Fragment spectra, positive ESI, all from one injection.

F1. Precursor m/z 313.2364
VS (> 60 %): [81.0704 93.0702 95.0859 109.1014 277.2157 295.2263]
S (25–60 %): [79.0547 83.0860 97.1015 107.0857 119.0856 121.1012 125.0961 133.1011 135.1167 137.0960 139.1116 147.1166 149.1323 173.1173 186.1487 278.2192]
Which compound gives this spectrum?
Precursor loses H2O to 295.2263, 2 H2O to 277.2157. Fragments with one fitting formula: 149.1323 C11H17+, 135.1167 C10H15+, 121.1012 C9H13+, 109.1014 C8H13+, 107.0857 C8H11+, 97.1015 C7H13+, 95.0859 C7H11+, 93.0702 C7H9+, 83.0860 C6H11+, 81.0704 C6H9+, 79.0547 C6H7+. It comes off at 3.8 min.

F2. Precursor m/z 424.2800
VS (> 60 %): [114.0664 [C4H8N3O+]]
M (5–25 %): [84.0813 [C5H10N+] 86.0969 [C5H12N+] 99.0920 [C5H11N2+] 100.1124 [C6H14N+] 151.1116 [C10H15O+] 293.2105 305.1357 365.1562 381.3110 424.2761]
W (≤ 5 %): [81.0704 [C6H9+] 95.0859 [C7H11+] 109.1014 115.0697 132.0766 [C4H10N3O2+] 139.1116 148.0601 157.0606 [C6H9N2O3+] 163.1115 [C11H15O+] 240.1954 [C14H26NO2+] 406.2657]
Identity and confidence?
Tentative composition C22H38N3O5+. Estimated probability 0.55. It comes off at 3.8 min.

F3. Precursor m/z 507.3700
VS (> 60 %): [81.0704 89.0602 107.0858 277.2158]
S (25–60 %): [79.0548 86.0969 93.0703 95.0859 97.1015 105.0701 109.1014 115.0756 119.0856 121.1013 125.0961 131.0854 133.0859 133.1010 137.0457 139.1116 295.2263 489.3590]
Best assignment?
Fragments with one fitting formula: 131.0854 C10H11+, 121.1013 C9H13+, 119.0856 C9H11+, 115.0756 C6H11O2+, 109.1014 C8H13+, 107.0858 C8H11+, 105.0701 C8H9+, 97.1015 C7H13+, 95.0859 C7H11+, 93.0703 C7H9+, 89.0602 C4H9O2+, 86.0969 C5H12N+, 81.0704 C6H9+, 79.0548 C6H7+. It comes off at 3.8 min.

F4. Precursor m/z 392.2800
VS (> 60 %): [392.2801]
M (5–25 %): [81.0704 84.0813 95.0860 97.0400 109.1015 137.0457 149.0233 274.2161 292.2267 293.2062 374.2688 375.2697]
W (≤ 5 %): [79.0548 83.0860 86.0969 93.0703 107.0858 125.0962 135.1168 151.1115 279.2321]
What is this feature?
Fragments with one fitting formula: 135.1168 C10H15+, 109.1015 C8H13+, 107.0858 C8H11+, 97.0400 C4H5N2O+, 95.0860 C7H11+, 93.0703 C7H9+, 86.0969 C5H12N+, 84.0813 C5H10N+, 83.0860 C6H11+, 81.0704 C6H9+, 79.0548 C6H7+. It comes off at 3.8 min.

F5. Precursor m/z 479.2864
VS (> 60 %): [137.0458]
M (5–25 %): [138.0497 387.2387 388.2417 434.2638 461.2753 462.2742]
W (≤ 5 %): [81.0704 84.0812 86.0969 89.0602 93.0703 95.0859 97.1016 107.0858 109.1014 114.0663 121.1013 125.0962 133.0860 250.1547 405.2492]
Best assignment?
Formula candidates: C24H39N4O6+ (86% of fragment height). It comes off at 3.8 min.

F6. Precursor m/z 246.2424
VS (> 60 %): [246.2424 [precursor]]
M (5–25 %): [88.0761 106.0865 124.0870 228.2319 [C14H30NO+ (H2O lost)]]
W (≤ 5 %): [79.0546 [C6H7+] 81.0704 [C6H9+] 84.0812 86.0969 93.0702 [C7H9+] 95.0859 [C7H11+] 102.0916 105.0701 107.0851 [C8H11+] 109.1013 [C8H13+] 110.0715 119.0857 121.1010 [C9H13+] 133.1013 139.0500 198.1234 229.2347]
What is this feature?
Ion formula C14H32NO2+; adduct and structure open. Estimated probability 0.97. It comes off at 3.8 min.

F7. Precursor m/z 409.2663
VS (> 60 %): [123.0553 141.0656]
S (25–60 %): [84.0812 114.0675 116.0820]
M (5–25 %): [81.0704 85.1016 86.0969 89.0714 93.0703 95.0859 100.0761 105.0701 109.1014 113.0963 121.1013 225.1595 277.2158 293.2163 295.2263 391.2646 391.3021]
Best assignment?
Fragments with one fitting formula: 141.0656 C6H9N2O2+, 121.1013 C9H13+, 116.0820 C4H10N3O+, 113.0963 C7H13O+, 109.1014 C8H13+, 105.0701 C8H9+, 100.0761 C5H10NO+, 95.0859 C7H11+, 93.0703 C7H9+, 89.0714 C3H9N2O+, 86.0969 C5H12N+, 85.1016 C6H13+, 84.0812 C5H10N+, 81.0704 C6H9+. It comes off at 3.8 min.

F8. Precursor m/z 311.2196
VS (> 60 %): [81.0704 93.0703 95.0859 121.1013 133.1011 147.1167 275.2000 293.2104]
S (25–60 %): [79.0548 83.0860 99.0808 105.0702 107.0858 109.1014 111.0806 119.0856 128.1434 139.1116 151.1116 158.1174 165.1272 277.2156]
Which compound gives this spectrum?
Precursor loses H2O to 293.2104, 2 H2O to 275.2000. Fragments with one fitting formula: 147.1167 C11H15+, 128.1434 C8H18N+, 111.0806 C7H11O+, 109.1014 C8H13+, 107.0858 C8H11+, 105.0702 C8H9+, 99.0808 C6H11O+, 95.0859 C7H11+, 93.0703 C7H9+, 83.0860 C6H11+, 81.0704 C6H9+, 79.0548 C6H7+. It comes off at 3.9 min.

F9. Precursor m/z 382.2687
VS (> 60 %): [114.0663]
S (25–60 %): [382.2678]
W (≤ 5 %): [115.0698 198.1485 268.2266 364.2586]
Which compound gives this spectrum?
Formula candidates: C20H36N3O4+ (87% of fragment height). The first would be C20H35N3O4 as [M+H]+. Under C20H36N3O4+: peaks explained: 364.2586 C20H34N3O3+, 268.2266 C16H30NO2+, 114.0663 C4H8N3O+. It comes off at 3.9 min.

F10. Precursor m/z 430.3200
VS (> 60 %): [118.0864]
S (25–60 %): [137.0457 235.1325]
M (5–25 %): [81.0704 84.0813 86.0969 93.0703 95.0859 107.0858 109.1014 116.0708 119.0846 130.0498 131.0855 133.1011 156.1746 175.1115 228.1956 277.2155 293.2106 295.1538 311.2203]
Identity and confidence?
Fragments with one fitting formula: 156.1746 C10H22N+, 131.0855 C10H11+, 130.0498 C5H8NO3+, 118.0864 C5H12NO2+, 116.0708 C5H10NO2+, 109.1014 C8H13+, 107.0858 C8H11+, 95.0859 C7H11+, 93.0703 C7H9+, 86.0969 C5H12N+, 84.0813 C5H10N+, 81.0704 C6H9+. It comes off at 4.0 min.

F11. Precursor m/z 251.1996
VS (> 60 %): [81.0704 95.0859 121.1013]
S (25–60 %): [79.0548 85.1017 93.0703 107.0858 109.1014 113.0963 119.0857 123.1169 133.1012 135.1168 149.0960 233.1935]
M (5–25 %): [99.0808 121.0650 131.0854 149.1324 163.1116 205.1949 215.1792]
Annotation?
Precursor loses 2 H2O to 215.1792, CH2O2 to 205.1949. Fragments with one fitting formula: 149.1324 C11H17+, 135.1168 C10H15+, 123.1169 C9H15+, 121.1013 C9H13+, 121.0650 C8H9O+, 119.0857 C9H11+, 113.0963 C7H13O+, 109.1014 C8H13+, 107.0858 C8H11+, 99.0808 C6H11O+, 95.0859 C7H11+, 93.0703 C7H9+, 85.1017 C6H13+, 81.0704 C6H9+, 79.0548 C6H7+. It comes off at 4.0 min.

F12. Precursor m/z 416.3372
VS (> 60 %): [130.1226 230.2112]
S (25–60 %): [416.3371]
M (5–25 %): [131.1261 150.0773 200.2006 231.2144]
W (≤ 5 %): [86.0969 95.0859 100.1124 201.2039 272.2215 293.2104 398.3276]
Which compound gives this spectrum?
Formula candidates: C23H46NO5+ (72% of fragment height). The first would be C23H45NO5 as [M+H]+. Under C23H46NO5+: fragment formulas: 230.2112 C13H28NO2+, 200.2006 C12H26NO+, 150.0773 C5H12NO4+, 130.1226 C7H16NO+. It comes off at 4.0 min.

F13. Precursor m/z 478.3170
VS (> 60 %): [120.0809 [C8H10N+]]
S (25–60 %): [166.0861 [C9H12NO2+]]
M (5–25 %): [121.0843 137.0457 192.1017 [C11H14NO2+]]
W (≤ 5 %): [81.0704 93.0703 95.0859 103.0545 107.0858 109.1014 121.1011 135.1167 146.0962 167.0897 277.2162 [C18H29O2+] 460.3058 461.2345 461.3431 478.3169 [precursor]]
What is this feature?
Ion C27H44NO6+, likely [M+H]+ of C27H43NO6; structure open. Estimated probability 0.81. It comes off at 4.0 min.

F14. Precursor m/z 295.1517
VS (> 60 %): [295.1511 [precursor]]
S (25–60 %): [81.0704 [C6H9+] 93.0702 [C7H9+] 95.0858 [C7H11+] 135.1167 [C10H15+] 235.1301 [C12H20NaO3+ (C2H4O2 lost)] 277.2157]
M (5–25 %): [79.0547 [C6H7+] 83.0860 [C6H11+] 97.1015 [C7H13+] 99.0807 [C6H11O+] 107.0857 [C8H11+] 109.1013 [C8H13+] 111.0806 [C7H11O+] 121.1012 [C9H13+] 125.0961 [C8H13O+] 133.1011 147.1166 [C11H15+] 151.1115 [C10H15O+] 153.1271 [C10H17O+] 161.1322 [C12H17+] 278.2184]
What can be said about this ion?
Ion C14H24NaO5+, likely [M+Na]+ of C14H24O5; structure open. A better scan would help confirm this. Estimated probability 0.72. It comes off at 4.0 min.

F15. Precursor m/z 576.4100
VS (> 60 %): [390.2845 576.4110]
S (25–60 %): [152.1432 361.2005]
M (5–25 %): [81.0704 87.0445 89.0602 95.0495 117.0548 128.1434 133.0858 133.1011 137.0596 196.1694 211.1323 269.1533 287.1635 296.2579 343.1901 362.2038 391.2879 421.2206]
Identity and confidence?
Fragments with one fitting formula: 152.1432 C10H18N+, 128.1434 C8H18N+, 117.0548 C5H9O3+, 95.0495 C6H7O+, 89.0602 C4H9O2+, 87.0445 C4H7O2+, 81.0704 C6H9+. It comes off at 4.0 min.

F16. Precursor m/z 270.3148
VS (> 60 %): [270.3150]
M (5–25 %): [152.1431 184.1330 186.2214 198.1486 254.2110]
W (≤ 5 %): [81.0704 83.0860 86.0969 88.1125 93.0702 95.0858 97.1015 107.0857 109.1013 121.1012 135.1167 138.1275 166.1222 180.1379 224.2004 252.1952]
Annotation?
Tentative composition C18H40N+. It comes off at 4.0 min.

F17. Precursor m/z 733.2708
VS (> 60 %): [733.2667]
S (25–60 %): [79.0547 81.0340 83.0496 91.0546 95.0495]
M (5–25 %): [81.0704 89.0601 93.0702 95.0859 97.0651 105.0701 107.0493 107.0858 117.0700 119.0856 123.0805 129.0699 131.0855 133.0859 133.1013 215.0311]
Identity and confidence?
Formula candidates: C24H49N2O23+ (100% of fragment height); C36H45O16+ (96% of fragment height). Under C24H49N2O23+: fragments: 215.0311 C7H7N2O6+, 131.0855 C10H11+, 129.0699 C10H9+, 123.0805 C8H11O+, 119.0856 C9H11+, 117.0700 C9H9+, 107.0858 C8H11+, 107.0493 C7H7O+, 105.0701 C8H9+, 97.0651 C6H9O+, 95.0859 C7H11+, 95.0495 C6H7O+, 93.0702 C7H9+, 91.0546 C7H7+, 89.0601 C4H9O2+, 83.0496 C5H7O+, 81.0704 C6H9+, 81.0340 C5H5O+, 79.0547 C6H7+. It comes off at 4.1 min.

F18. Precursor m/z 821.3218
VS (> 60 %): [821.3189 [precursor]]
S (25–60 %): [81.0340 [C5H5O+]]
M (5–25 %): [79.0548 [C6H7+] 81.0704 [C6H9+] 83.0496 [C5H7O+] 89.0602 [C4H9O2+] 91.0546 [C7H7+] 93.0703 [C7H9+] 95.0495 [C6H7O+] 95.0859 [C7H11+] 97.0652 [C6H9O+] 105.0702 [C8H9+] 107.0494 [C7H7O+] 107.0858 [C8H11+] 117.0700 [C9H9+] 119.0855 [C9H11+] 123.0805 [C8H11O+] 129.0700 [C10H9+] 131.0855 [C10H11+] 133.1011 193.0494 [C10H9O4+] 215.0312 [C10H8NaO4+]]
Identity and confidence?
Tentative composition C38H54NaO18+. Another ion of the same compound would help confirm this. Estimated probability 0.66. It comes off at 4.1 min.

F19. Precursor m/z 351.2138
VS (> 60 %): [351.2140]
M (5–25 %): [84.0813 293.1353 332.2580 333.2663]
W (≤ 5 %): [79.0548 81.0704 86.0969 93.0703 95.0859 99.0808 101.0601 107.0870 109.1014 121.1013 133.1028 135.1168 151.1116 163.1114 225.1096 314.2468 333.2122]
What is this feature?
Fragments with one fitting formula: 135.1168 C10H15+, 121.1013 C9H13+, 109.1014 C8H13+, 101.0601 C5H9O2+, 99.0808 C6H11O+, 95.0859 C7H11+, 93.0703 C7H9+, 86.0969 C5H12N+, 84.0813 C5H10N+, 81.0704 C6H9+, 79.0548 C6H7+. It comes off at 4.1 min.

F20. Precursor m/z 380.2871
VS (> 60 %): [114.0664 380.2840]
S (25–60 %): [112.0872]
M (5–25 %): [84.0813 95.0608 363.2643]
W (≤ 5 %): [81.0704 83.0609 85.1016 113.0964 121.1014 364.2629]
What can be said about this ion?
Formula candidates: C16H38N5O5+ (82% of fragment height). The first would be C16H37N5O5 as [M+H]+. Under C16H38N5O5+: assigned ions: 114.0664 C4H8N3O+, 112.0872 C5H10N3+, 95.0608 C5H7N2+, 84.0813 C5H10N+. It comes off at 4.1 min.

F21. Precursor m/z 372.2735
VS (> 60 %): [216.1227 [C10H18NO4+]]
S (25–60 %): [198.1123 [C10H16NO3+]]
M (5–25 %): [95.0859 [C7H11+] 152.1068 [C9H14NO+] 170.1173 [C9H16NO2+] 217.1260]
W (≤ 5 %): [76.0399 [C2H6NO2+] 97.1015 123.0805 171.1208 199.1156]
Best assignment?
Tentative composition C20H38NO5+. Estimated probability 0.59. It comes off at 4.1 min.

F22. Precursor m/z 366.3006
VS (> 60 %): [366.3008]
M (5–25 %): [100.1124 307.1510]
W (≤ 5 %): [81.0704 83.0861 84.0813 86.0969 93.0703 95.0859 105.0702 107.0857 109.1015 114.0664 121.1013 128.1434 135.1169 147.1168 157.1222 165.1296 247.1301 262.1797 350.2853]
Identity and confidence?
Fragments with one fitting formula: 147.1168 C11H15+, 135.1169 C10H15+, 128.1434 C8H18N+, 121.1013 C9H13+, 114.0664 C4H8N3O+, 109.1015 C8H13+, 107.0857 C8H11+, 105.0702 C8H9+, 100.1124 C6H14N+, 95.0859 C7H11+, 93.0703 C7H9+, 86.0969 C5H12N+, 84.0813 C5H10N+, 83.0861 C6H11+, 81.0704 C6H9+. It comes off at 4.1 min.

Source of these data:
Source: Homo sapiens
MS platform: Q Exactive
Preparation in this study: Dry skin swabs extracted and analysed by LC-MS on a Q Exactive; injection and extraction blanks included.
Clinical group: post rupture
Time: 18 days since placement
Material: skin swab, left hip (dry swab)
Data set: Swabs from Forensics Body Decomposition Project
